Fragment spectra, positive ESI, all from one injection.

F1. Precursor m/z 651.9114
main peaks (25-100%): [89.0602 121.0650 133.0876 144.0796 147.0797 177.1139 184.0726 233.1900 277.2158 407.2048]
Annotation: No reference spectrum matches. No confident formula. Low-mass fragments fit 121.0650 C8H9O+, 89.0602 C4H9O2+. Possible markers: 89.0602 (polyethylene glycol unit). Retention 7.1 min.

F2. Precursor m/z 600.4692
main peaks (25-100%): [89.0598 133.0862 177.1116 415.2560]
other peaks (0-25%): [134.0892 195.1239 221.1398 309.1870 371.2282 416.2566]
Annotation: [M+NH4]+ of C30H62O10; probably Polidocanol, CCCCCCCCCCCCOCCOCCOCCOCCOCCOCCOCCOCCOCCO or a near isomer. Class: Organooxygen compounds. Retention 7.7 min.
Ranked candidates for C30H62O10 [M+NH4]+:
- Polidocanol, CCCCCCCCCCCCOCCOCCOCCOCCOCCOCCOCCOCCOCCO (0.73)
- none of these (0.27)
Annotated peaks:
- 89.0598 C4H9O2+
- 133.0862 C6H13O3+
- 177.1116 C8H17O4+
- 195.1239 C8H19O5+
- 371.2282 C16H35O9+
- 415.2560 C18H39O10+

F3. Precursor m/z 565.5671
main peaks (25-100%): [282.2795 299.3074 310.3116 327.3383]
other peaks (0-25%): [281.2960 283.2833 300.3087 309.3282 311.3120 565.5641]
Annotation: [M+H]+ of C36H72N2O2; probably N-[2-(hexadecanoylamino)ethyl]octadecanamide, CCCCCCCCCCCCCCCCCC(=O)NCCNC(=O)CCCCCCCCCCCCCCC or a near isomer. Retention 13.1 min.
Ranked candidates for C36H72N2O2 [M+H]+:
- N-[2-(hexadecanoylamino)ethyl]octadecanamide, CCCCCCCCCCCCCCCCCC(=O)NCCNC(=O)CCCCCCCCCCCCCCC (0.73)
- none of these (0.27)
Annotated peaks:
- 281.2960 C18H37N2+
- 282.2795 C18H36NO+
- 310.3116 C20H40NO+
- 327.3383 C20H43N2O+
- 565.5641 C36H73N2O2+ (precursor)

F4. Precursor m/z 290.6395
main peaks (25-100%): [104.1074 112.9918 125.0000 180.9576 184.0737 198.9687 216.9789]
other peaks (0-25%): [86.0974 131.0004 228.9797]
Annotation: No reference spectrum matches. No confident formula. Retention 6.5 min.

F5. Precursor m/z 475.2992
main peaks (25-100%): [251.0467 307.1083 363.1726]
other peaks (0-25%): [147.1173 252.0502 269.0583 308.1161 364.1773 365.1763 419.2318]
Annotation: Ion C28H44O4P+, likely [M+H]+ of C28H43O4P; structure open. Class: Organic phosphoric acids and derivatives. Retention 8.3 min.
Ranked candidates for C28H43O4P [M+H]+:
- bis(2,4-ditert-butylphenyl) hydrogen phosphate, CC(C)(C)c1ccc(OP(=O)(O)Oc2ccc(C(C)(C)C)cc2C(C)(C)C)c(C(C)(C)C)c1 (0.30)
- bis(2,6-ditert-butylphenyl) hydrogen phosphate, CC(C)(C)c1cccc(C(C)(C)C)c1OP(=O)(O)Oc1c(C(C)(C)C)cccc1C(C)(C)C (0.07)
- CC(C)(C)CC(C)(C)c1ccc(OP(=O)(O)Oc2ccc(C(C)(C)CC(C)(C)C)cc2)cc1 (0.04)
- bis(3,5-ditert-butylphenyl) hydrogen phosphate, CC(C)(C)c1cc(OP(=O)(O)Oc2cc(C(C)(C)C)cc(C(C)(C)C)c2)cc(C(C)(C)C)c1 (0.03)
- none of these (0.56)
Annotated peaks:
- 147.1173 C11H15+
- 251.0467 C12H12O4P+
- 363.1726 C20H28O4P+

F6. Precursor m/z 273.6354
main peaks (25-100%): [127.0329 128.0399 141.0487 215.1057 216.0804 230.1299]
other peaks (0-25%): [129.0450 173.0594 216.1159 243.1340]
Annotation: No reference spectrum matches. No confident formula. Retention 4.4 min.

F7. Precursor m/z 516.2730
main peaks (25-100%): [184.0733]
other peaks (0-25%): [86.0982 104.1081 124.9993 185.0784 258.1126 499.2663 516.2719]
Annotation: A weak lead: LPC 17:5;O, C25H42NO8P, [M+H]+. Retention 5.2 min.
Annotated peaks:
- 104.1081 C5H14NO+
- 124.9993 C2H6O4P+
- 184.0733 C5H15NO4P+
- 258.1126 C15H16NO3+
- 516.2719 C25H43NO8P+ (precursor)

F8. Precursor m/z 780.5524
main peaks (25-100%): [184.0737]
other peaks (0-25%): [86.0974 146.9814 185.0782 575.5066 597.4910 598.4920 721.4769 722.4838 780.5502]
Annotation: Best ion formula, uncertain: C42H80NNaO8P+. Retention 8.6 min.
Annotated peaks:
- 146.9814 C2H5NaO4P+
- 597.4910 C39H65O4+
- 598.4920 C37H67NaO4+•
- 721.4769 C39H71NaO8P+
- 780.5502 C42H80NNaO8P+ (precursor)

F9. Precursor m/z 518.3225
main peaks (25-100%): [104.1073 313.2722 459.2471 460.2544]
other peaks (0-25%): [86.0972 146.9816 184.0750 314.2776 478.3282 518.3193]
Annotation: Composition C24H50NNaO7P+; not identified further. A better scan would help confirm this. Retention 7.0 min.

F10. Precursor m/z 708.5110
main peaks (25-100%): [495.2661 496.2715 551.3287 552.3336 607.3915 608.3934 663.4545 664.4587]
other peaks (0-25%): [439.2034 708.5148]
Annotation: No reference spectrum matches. Tentative formulas, best first: C46H66N3O3+ (68% of fragment height). Precursor loses C2H7N to 663.4545. Retention 11.8 min.

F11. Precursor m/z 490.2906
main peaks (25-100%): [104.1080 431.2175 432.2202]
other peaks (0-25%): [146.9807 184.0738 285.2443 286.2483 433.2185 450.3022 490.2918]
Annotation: Probably LPC 14:0, C22H46NO7P, as [M+Na]+. This ion alone may not settle the call. Retention 6.4 min.
Annotated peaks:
- 104.1080 C5H14NO+
- 431.2175 C19H37NaO7P+
- 490.2918 C22H46NNaO7P+ (precursor)

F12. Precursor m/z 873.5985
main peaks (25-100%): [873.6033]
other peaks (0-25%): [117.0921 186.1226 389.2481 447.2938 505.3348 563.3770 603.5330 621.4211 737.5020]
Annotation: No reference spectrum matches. No confident formula. Retention 10.7 min.

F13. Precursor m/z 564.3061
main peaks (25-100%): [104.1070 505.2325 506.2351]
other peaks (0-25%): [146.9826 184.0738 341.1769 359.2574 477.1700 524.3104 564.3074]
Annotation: Probably LPC 20:5, C28H48NO7P, as [M+Na]+. Retention 6.5 min.
Annotated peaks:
- 104.1070 C5H14NO+
- 146.9826 C2H5NaO4P+
- 505.2325 C25H39NaO7P+

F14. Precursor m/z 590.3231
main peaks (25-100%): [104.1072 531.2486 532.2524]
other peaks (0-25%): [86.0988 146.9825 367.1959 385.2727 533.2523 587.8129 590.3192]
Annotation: A weak lead: LPC 22:6, C30H50NO7P, [M+Na]+. Retention 6.8 min.
Annotated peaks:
- 104.1072 C5H14NO+
- 146.9825 C2H5NaO4P+
- 531.2486 C27H41NaO7P+
- 590.3192 C30H50NNaO7P+ (precursor)

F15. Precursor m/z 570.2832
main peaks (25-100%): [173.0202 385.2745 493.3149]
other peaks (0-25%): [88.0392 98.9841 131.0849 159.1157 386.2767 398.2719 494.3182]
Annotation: Probably LPS 22:6, C28H44NO9P, as [M+H]+. Retention 6.7 min.

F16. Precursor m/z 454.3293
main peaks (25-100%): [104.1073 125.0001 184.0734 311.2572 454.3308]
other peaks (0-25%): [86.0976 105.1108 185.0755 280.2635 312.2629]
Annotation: Probably LPC O-14:0, C22H48NO6P, as [M+H]+. Retention 6.5 min.
Annotated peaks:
- 104.1073 C5H14NO+
- 125.0001 C2H6O4P+
- 184.0734 C5H15NO4P+
- 454.3308 C22H49NO6P+ (precursor)

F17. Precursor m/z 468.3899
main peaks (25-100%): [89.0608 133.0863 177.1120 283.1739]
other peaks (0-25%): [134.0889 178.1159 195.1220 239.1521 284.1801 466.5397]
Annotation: Ion C24H54NO7+, likely [M+NH4]+ of C24H50O7; structure open. Class: Organooxygen compounds. A better scan would help confirm this. Retention 7.7 min.
Ranked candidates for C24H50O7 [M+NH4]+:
- Hexaethylene glycol monododecyl ether, CCCCCCCCCCCCOCCOCCOCCOCCOCCOCCO (0.42)
- none of these (0.58)

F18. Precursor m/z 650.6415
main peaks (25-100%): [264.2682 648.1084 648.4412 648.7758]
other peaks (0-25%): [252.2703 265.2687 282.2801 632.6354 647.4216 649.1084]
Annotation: Composition C42H84NO3+; not identified further. Some main peaks are unassigned, so the spectrum may be mixed. Retention 11.5 min.

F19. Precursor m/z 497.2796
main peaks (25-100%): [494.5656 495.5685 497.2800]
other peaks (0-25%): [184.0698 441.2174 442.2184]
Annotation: Composition C28H43NaO4P+; not identified further. This ion alone may not settle the call. Some main peaks are unassigned, so the spectrum may be mixed. Retention 8.3 min.

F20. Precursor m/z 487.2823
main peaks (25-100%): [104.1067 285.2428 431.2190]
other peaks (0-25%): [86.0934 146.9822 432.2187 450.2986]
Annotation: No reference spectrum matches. No confident formula. Precursor loses C4H8 to 431.2190. Low-mass fragments fit 104.1067 C5H14NO+. Possible markers: 104.1067 (choline). Retention 6.4 min.

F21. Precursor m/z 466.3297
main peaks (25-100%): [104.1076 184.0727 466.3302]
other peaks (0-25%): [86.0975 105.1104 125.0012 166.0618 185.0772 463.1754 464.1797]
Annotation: Best ion formula, uncertain: C23H49NO6P+. The call may need more than this one scan. Retention 6.5 min.
Ranked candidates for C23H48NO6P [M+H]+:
- CCCCCCCCC=CCCCCCCCCNCCOP(=O)(O)OCC(O)CO (in silico) (0.08)
- CCCCCCCCC=CCCCCCCCCC(CN)OP(=O)(O)OCC(O)CO (0.03)
- none of these (0.89)
Annotated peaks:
- 86.0975 C5H12N+
- 104.1076 C5H14NO+
- 184.0727 C5H15NO4P+
- 466.3302 C23H49NO6P+ (precursor)

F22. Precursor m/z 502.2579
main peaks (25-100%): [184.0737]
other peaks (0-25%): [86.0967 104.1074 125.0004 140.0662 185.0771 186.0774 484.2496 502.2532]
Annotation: Ion C24H41NO8P+, likely [M+H]+ of C24H40NO8P; structure open. Class: Glycerophospholipids. Retention 5.0 min.
Annotated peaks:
- 86.0967 C5H12N+
- 104.1074 C5H14NO+
- 125.0004 C2H6O4P+
- 184.0737 C5H15NO4P+
- 502.2532 C24H41NO8P+ (precursor)

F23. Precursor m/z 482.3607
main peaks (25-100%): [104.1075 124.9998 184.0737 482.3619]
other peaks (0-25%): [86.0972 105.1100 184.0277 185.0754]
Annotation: Probably LPC O-16:0, C24H52NO6P, as [M+H]+. Retention 7.2 min.
Annotated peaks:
- 86.0972 C5H12N+
- 104.1075 C5H14NO+
- 124.9998 C2H6O4P+
- 184.0737 C5H15NO4P+
- 482.3619 C24H53NO6P+ (precursor)

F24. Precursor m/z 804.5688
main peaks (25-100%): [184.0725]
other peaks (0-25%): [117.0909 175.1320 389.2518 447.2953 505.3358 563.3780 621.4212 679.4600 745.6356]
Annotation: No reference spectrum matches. No confident formula. Low-mass fragments fit 117.0909 C6H13O2+. Retention 10.3 min.

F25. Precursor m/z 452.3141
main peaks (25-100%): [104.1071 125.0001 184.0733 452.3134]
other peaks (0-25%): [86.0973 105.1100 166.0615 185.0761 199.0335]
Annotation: A weak lead: LPC O-14:1, C22H46NO6P, [M+H]+. Retention 6.3 min.
Annotated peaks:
- 86.0973 C5H12N+
- 104.1071 C5H14NO+
- 125.0001 C2H6O4P+
- 184.0733 C5H15NO4P+
- 452.3134 C22H47NO6P+ (precursor)

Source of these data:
Source given for the study: food metagenome
Instrument: maXis
Preparation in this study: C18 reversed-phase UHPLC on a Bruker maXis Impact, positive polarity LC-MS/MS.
Method: maXis Impact C18 RP-UHPLC positive mode
Material: Salmon
Rerun: yes
Setting: food
Dataset: GFOP CMI workshop test data
